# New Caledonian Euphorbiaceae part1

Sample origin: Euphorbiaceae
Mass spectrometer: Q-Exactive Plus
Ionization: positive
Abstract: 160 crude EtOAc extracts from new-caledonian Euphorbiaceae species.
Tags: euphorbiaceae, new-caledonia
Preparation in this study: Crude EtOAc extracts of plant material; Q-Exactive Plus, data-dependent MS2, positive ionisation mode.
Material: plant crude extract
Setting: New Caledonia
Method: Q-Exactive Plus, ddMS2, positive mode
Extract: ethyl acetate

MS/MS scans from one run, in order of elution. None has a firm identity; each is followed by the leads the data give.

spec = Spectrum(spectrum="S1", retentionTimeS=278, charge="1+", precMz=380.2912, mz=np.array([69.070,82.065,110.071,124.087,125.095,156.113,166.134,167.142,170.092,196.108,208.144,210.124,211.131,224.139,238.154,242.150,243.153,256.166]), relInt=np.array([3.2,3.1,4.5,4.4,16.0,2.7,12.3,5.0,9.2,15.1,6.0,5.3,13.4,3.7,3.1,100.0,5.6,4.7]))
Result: Fragments with one fitting formula: 170.092 C7H12N3O2+, 166.134 C9H16N3+.

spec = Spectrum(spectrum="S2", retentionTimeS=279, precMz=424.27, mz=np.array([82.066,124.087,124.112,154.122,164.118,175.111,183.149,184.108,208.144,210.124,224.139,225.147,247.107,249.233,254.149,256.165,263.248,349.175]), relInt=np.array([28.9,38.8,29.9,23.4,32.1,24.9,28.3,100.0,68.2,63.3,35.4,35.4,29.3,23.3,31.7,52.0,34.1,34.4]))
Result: Fragments with one fitting formula: 164.118 C9H14N3+, 124.112 C8H14N+, 124.087 C6H10N3+, 82.066 C5H8N+.

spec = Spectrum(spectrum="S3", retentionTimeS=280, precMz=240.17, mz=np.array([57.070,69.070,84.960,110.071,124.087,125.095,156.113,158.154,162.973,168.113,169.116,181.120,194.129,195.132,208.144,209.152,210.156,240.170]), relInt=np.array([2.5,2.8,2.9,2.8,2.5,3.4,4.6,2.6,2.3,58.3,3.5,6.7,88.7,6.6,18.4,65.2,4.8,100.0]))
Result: Fragments with one fitting formula: 168.113 C8H14N3O+, 156.113 C7H14N3O+.
